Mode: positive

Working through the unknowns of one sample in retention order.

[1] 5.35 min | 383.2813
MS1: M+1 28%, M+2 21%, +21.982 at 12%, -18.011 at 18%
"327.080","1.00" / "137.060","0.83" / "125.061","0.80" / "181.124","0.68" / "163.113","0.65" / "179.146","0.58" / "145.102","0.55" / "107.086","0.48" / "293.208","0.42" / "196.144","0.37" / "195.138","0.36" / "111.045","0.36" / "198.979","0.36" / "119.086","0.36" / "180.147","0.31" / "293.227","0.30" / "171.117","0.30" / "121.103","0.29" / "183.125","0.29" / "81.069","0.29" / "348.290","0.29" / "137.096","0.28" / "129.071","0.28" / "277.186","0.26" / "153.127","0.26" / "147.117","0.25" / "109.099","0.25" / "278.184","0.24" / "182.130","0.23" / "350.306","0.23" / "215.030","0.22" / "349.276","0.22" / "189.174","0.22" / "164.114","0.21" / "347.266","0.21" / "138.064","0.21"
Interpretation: Best ion formula, uncertain: C22H39O5+. Confidence 0.68.
Ranked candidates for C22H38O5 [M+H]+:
- 7% misoprostol, CCCCC(C)(O)CC=CC1C(O)CC(=O)C1CCCCCCC(=O)OC
- 4% CC(=O)OCC1CC(O)C2(C)C(CO)=CCCC2C1(C)CCC(C)CCO
- 89% something else
Peak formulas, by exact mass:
- 293.227 C22H29+ (H10O5 lost)
- 195.138 C12H19O2+ (C10H20O3 lost)
- 181.124 C11H17O2+
- 171.117 C13H15+
- 163.113 C11H15O+
- 153.127 C10H17O+
- 147.117 C11H15+
- 145.102 C11H13+
- 137.096 C9H13O+
- 137.060 C8H9O2+
- 129.071 C10H9+
- 125.061 C7H9O2+
- 119.086 C9H11+
- 111.045 C6H7O2+
- 107.086 C8H11+
- 81.069 C6H9+

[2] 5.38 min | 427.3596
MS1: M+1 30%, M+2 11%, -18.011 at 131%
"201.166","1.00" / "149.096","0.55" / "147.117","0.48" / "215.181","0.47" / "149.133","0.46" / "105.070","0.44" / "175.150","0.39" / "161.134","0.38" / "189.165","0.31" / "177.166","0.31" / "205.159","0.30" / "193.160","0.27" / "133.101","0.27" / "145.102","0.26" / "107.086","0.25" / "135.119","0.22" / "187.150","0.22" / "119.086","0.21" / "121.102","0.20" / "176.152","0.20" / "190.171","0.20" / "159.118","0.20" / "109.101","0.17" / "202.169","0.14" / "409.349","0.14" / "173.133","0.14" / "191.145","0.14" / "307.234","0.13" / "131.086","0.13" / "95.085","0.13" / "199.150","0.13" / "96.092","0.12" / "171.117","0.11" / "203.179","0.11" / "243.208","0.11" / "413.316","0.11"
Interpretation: The ion is C29H47O2+. Confidence 1.00.
Peak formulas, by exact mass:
- 409.349 C29H45O+ (H2O lost)
- 215.181 C16H23+
- 205.159 C14H21O+
- 199.150 C15H19+
- 193.160 C13H21O+
- 191.145 C13H19O+
- 190.171 C14H22+•
- 189.165 C14H21+
- 175.150 C13H19+
- 173.133 C13H17+
- 171.117 C13H15+
- 159.118 C12H15+
- 149.133 C11H17+
- 149.096 C10H13O+
- 147.117 C11H15+
- 145.102 C11H13+
- 133.101 C10H13+
- 131.086 C10H11+
- 121.102 C9H13+
- 119.086 C9H11+
- 109.101 C8H13+
- 107.086 C8H11+
- 105.070 C8H9+
- 95.085 C7H11+

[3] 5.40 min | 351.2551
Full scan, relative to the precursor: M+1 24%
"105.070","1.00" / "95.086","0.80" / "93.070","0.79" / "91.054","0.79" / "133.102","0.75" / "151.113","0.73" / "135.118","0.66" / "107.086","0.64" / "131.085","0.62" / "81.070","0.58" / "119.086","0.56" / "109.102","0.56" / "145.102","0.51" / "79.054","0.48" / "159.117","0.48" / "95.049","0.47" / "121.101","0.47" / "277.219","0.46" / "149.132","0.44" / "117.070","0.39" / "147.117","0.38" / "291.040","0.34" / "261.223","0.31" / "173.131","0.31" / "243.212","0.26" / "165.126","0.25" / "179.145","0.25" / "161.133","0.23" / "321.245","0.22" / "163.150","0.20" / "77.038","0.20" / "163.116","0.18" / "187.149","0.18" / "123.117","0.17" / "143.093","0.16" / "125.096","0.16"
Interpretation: C21H35O4+; most likely C21H34O4 as [M+H]+. No structure assigned. Confidence 0.73.
Peak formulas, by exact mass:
- 321.245 C20H33O3+ (CH2O lost)
- 277.219 C18H29O2+ (C3H6O2 lost)
- 261.223 C18H29O+ (C3H6O3 lost)
- 243.212 C18H27+ (C3H8O4 lost)
- 187.149 C14H19+ (C7H16O4 lost)
- 179.145 C12H19O+ (C9H16O3 lost)
- 161.133 C12H17+ (C9H18O4 lost)
- 159.117 C12H15+ (C9H20O4 lost)
- 151.113 C10H15O+
- 147.117 C11H15+
- 145.102 C11H13+
- 135.118 C10H15+
- 133.102 C10H13+
- 131.085 C10H11+
- 125.096 C8H13O+
- 123.117 C9H15+
- 121.101 C9H13+
- 119.086 C9H11+
- 117.070 C9H9+
- 109.102 C8H13+
- 107.086 C8H11+
- 105.070 C8H9+
- 95.086 C7H11+
- 95.049 C6H7O+
- 93.070 C7H9+
- 91.054 C7H7+
- 81.070 C6H9+
- 79.054 C6H7+
- 77.038 C6H5+

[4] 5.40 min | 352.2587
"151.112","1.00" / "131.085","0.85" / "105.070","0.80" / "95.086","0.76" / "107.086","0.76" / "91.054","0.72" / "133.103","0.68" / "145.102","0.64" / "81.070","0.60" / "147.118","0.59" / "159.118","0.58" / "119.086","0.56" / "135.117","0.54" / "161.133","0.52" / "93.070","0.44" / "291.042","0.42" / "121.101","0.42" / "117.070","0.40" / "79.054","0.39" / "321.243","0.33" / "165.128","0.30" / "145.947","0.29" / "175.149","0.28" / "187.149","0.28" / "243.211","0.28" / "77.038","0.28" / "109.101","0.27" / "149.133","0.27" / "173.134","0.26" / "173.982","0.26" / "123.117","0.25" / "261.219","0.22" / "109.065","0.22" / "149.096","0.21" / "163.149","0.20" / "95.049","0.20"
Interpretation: A weak lead: MG 18:4, C21H34O4, [M+H]+. The selected precursor is its M+1 isotope peak. Confidence 0.59.

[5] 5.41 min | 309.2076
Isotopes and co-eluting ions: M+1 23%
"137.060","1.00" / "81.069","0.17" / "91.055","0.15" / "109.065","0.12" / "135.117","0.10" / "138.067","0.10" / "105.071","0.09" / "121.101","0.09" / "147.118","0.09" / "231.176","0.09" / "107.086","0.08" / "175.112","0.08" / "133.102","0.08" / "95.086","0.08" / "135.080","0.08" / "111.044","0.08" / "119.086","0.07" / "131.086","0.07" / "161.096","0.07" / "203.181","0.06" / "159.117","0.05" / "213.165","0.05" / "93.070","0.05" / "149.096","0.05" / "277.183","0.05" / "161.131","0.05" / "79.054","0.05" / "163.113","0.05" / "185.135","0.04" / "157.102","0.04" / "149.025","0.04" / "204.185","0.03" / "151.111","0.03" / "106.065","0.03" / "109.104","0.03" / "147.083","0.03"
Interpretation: C18H29O4+; most likely C18H28O4 as [M+H]+. No structure assigned. Confidence 0.75.
Peak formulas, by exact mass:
- 277.183 C17H25O3+ (CH4O lost)
- 231.176 C16H23O+ (C2H6O3 lost)
- 213.165 C16H21+ (C2H8O4 lost)
- 203.181 C15H23+ (C3H6O4 lost)
- 175.112 C12H15O+ (C6H14O3 lost)
- 163.113 C11H15O+ (C7H14O3 lost)
- 161.096 C11H13O+ (C7H16O3 lost)
- 159.117 C12H15+ (C6H14O4 lost)
- 149.096 C10H13O+ (C8H16O3 lost)
- 147.118 C11H15+ (C7H14O4 lost)
- 137.060 C8H9O2+ (C10H20O2 lost)
- 135.117 C10H15+ (C8H14O4 lost)
- 135.080 C9H11O+ (C9H18O3 lost)
- 133.102 C10H13+ (C8H16O4 lost)
- 131.086 C10H11+ (C8H18O4 lost)
- 121.101 C9H13+ (C9H16O4 lost)
- 119.086 C9H11+ (C9H18O4 lost)
- 111.044 C6H7O2+ (C12H22O2 lost)
- 109.065 C7H9O+
- 107.086 C8H11+
- 95.086 C7H11+
- 93.070 C7H9+
- 91.055 C7H7+
- 81.069 C6H9+
- 79.054 C6H7+

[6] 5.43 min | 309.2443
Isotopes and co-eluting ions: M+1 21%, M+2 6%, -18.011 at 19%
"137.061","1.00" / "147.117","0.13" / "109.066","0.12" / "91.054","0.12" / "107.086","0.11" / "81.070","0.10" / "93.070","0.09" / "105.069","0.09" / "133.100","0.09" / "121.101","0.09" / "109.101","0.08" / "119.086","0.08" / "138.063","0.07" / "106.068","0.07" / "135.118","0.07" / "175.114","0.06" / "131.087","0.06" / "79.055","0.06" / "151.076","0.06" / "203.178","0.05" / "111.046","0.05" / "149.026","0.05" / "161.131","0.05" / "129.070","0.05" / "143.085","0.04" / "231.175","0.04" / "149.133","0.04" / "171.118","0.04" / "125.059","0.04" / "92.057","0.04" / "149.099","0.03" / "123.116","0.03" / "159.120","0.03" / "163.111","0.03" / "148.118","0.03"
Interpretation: Best ion formula, uncertain: C19H33O3+. This spectrum alone may not be enough to confirm it. Confidence 0.79.
Peak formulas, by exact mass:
- 151.076 C9H11O2+ (C10H22O lost)
- 147.117 C11H15+ (C8H18O3 lost)
- 137.061 C8H9O2+ (C11H24O lost)
- 135.118 C10H15+ (C9H18O3 lost)
- 131.087 C10H11+ (C9H22O3 lost)
- 129.070 C10H9+ (C9H24O3 lost)
- 121.101 C9H13+ (C10H20O3 lost)
- 119.086 C9H11+ (C10H22O3 lost)
- 109.101 C8H13+
- 109.066 C7H9O+
- 107.086 C8H11+
- 93.070 C7H9+
- 91.054 C7H7+
- 81.070 C6H9+
- 79.055 C6H7+

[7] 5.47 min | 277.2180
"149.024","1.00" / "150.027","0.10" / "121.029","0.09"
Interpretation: The ion is C18H29O2+. May be an in-source fragment. Much of the strong signal is not assigned to this ion. The spectrum may be mixed.

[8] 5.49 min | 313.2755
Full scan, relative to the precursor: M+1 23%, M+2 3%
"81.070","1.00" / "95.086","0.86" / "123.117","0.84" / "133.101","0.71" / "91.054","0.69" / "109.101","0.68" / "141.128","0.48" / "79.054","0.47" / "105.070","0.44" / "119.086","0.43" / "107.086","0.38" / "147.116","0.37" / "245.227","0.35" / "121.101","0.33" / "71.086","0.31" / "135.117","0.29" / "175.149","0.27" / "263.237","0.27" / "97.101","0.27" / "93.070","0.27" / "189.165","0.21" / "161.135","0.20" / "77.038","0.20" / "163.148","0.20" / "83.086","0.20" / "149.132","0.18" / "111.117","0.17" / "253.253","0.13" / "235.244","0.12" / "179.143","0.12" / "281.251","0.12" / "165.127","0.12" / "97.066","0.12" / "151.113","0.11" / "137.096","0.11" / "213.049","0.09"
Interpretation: C19H37O3+; most likely C19H36O3 as [M+H]+. No structure assigned. Confidence 0.90.
Ranked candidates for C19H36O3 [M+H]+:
- 30% Methyl 10-oxooctadecanoate, CCCCCCCCC(=O)CCCCCCCCC(=O)OC
- 70% something else
Peak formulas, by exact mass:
- 263.237 C18H31O+ (CH6O2 lost)
- 253.253 C17H33O+ (C2H4O2 lost)
- 245.227 C18H29+ (CH8O3 lost)
- 235.244 C17H31+ (C2H6O3 lost)
- 165.127 C11H17O+ (C8H20O2 lost)
- 163.148 C12H19+ (C7H18O3 lost)
- 151.113 C10H15O+ (C9H22O2 lost)
- 149.132 C11H17+ (C8H20O3 lost)
- 147.116 C11H15+ (C8H22O3 lost)
- 141.128 C9H17O+ (C10H20O2 lost)
- 137.096 C9H13O+ (C10H24O2 lost)
- 135.117 C10H15+ (C9H22O3 lost)
- 133.101 C10H13+ (C9H24O3 lost)
- 123.117 C9H15+ (C10H22O3 lost)
- 121.101 C9H13+ (C10H24O3 lost)
- 119.086 C9H11+ (C10H26O3 lost)
- 111.117 C8H15+
- 109.101 C8H13+
- 107.086 C8H11+
- 105.070 C8H9+
- 97.101 C7H13+
- 97.066 C6H9O+
- 95.086 C7H11+
- 93.070 C7H9+
- 91.054 C7H7+
- 83.086 C6H11+
- 81.070 C6H9+
- 79.054 C6H7+
- 77.038 C6H5+
- 71.086 C5H11+

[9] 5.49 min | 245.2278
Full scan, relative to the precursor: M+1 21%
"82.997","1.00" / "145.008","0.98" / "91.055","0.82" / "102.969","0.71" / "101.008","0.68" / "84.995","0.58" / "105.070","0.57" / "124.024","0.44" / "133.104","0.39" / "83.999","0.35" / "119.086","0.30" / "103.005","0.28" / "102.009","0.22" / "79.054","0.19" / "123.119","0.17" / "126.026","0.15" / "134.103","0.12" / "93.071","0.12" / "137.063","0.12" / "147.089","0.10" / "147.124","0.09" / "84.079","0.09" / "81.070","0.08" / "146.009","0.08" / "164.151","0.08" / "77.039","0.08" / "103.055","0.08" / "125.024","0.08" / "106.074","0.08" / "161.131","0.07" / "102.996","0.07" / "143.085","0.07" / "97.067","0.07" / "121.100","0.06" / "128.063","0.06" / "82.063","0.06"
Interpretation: Low-mass fragments fit 119.086 C9H11+, 105.070 C8H9+, 103.055 C8H7+, 93.071 C7H9+, 91.055 C7H7+, 81.070 C6H9+, 79.054 C6H7+, 77.039 C6H5+. No formula scored well. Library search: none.

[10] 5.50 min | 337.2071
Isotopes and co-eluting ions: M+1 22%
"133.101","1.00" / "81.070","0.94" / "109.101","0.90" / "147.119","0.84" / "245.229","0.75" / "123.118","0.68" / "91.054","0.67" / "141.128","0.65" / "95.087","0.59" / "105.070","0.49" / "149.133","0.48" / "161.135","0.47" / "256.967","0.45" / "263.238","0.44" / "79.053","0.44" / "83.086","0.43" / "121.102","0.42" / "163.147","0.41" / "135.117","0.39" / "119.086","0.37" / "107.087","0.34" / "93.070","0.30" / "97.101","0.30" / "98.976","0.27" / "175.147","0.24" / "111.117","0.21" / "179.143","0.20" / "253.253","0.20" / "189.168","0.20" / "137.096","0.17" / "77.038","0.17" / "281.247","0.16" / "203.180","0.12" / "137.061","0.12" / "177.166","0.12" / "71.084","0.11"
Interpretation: Low-mass fragments fit 149.133 C11H17+, 135.117 C10H15+, 133.101 C10H13+, 123.118 C9H15+, 121.102 C9H13+, 119.086 C9H11+, 111.117 C8H15+, 107.087 C8H11+, 105.070 C8H9+, 97.101 C7H13+, 95.087 C7H11+, 93.070 C7H9+, 91.054 C7H7+, 83.086 C6H11+, 81.070 C6H9+. No formula scored well. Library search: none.

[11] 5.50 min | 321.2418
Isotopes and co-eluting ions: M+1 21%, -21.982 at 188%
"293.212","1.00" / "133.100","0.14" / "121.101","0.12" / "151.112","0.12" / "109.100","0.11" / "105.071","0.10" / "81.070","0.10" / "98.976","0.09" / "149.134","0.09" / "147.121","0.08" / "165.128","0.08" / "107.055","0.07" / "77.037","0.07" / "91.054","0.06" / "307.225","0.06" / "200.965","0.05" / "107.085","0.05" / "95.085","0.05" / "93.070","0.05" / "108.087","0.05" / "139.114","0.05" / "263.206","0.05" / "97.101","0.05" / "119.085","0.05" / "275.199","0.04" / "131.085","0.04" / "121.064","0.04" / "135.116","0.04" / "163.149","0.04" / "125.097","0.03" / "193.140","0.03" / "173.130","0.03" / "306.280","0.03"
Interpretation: The ion is C18H34NaO3+. Another ion of the same compound would help confirm this. Much of the strong signal is not assigned to this ion.

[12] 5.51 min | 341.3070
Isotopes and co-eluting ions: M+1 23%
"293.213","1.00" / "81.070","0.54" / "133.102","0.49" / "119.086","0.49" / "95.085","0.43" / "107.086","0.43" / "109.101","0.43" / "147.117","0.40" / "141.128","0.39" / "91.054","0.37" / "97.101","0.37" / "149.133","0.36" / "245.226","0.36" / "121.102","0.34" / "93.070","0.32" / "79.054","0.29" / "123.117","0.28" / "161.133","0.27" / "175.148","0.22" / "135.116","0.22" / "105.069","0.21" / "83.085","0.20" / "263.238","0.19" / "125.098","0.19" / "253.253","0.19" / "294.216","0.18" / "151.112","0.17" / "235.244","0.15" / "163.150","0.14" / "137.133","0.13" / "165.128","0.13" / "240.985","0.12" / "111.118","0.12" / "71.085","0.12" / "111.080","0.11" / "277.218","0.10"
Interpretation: C21H41O3+; most likely C21H40O3 as [M+H]+. No structure assigned. Class: Fatty Acyls. Confidence 0.97.
Peak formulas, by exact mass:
- 263.238 C18H31O+ (C3H10O2 lost)
- 253.253 C17H33O+ (C4H8O2 lost)
- 245.226 C18H29+ (C3H12O3 lost)
- 235.244 C17H31+ (C4H10O3 lost)
- 175.148 C13H19+ (C8H22O3 lost)
- 165.128 C11H17O+ (C10H24O2 lost)
- 161.133 C12H17+ (C9H24O3 lost)
- 151.112 C10H15O+ (C11H26O2 lost)
- 149.133 C11H17+ (C10H24O3 lost)
- 147.117 C11H15+ (C10H26O3 lost)
- 141.128 C9H17O+
- 137.133 C10H17+
- 135.116 C10H15+
- 133.102 C10H13+
- 123.117 C9H15+
- 121.102 C9H13+
- 119.086 C9H11+
- 111.118 C8H15+
- 111.080 C7H11O+
- 109.101 C8H13+
- 107.086 C8H11+
- 105.069 C8H9+
- 97.101 C7H13+
- 95.085 C7H11+
- 93.070 C7H9+
- 91.054 C7H7+
- 83.085 C6H11+
- 81.070 C6H9+
- 79.054 C6H7+
- 71.085 C5H11+

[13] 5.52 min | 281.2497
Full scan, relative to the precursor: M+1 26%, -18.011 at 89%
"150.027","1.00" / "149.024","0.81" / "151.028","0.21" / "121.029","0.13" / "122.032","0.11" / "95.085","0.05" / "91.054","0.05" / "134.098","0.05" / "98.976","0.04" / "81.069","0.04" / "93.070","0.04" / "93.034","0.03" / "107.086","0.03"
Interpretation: The ion is C18H33O2+. Another ion of the same compound would help confirm this. Much of the strong signal is not assigned to this ion.

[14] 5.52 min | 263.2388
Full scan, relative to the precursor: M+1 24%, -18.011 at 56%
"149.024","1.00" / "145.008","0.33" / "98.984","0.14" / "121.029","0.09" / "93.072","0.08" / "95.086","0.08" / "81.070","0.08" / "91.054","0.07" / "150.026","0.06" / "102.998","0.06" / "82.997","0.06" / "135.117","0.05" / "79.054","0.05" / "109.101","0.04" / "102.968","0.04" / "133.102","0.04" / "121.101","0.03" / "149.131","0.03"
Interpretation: Best ion formula, uncertain: C18H31O+. This spectrum alone may not be enough to confirm it. Much of the strong signal is not assigned to this ion.

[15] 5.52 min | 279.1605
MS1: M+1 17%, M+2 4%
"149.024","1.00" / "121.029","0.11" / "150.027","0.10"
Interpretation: [M+H]+ of C16H22O4; a weak lead is Dibutyl phthalate, CCCCOC(=O)c1ccccc1C(=O)OCCCC or something close to it. Confidence 0.52.
Ranked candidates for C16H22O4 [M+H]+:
- 30% Octyl hydrogen phthalate, CCCCCCCCOC(=O)c1ccccc1C(=O)O
- 10% Dibutyl phthalate, CCCCOC(=O)c1ccccc1C(=O)OCCCC
- 5% Diisobutyl phthalate, CC(C)COC(=O)c1ccccc1C(=O)OCC(C)C
- 55% something else
Peak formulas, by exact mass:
- 149.024 C8H5O3+ (C8H18O lost)
- 121.029 C7H5O2+ (C9H18O2 lost)
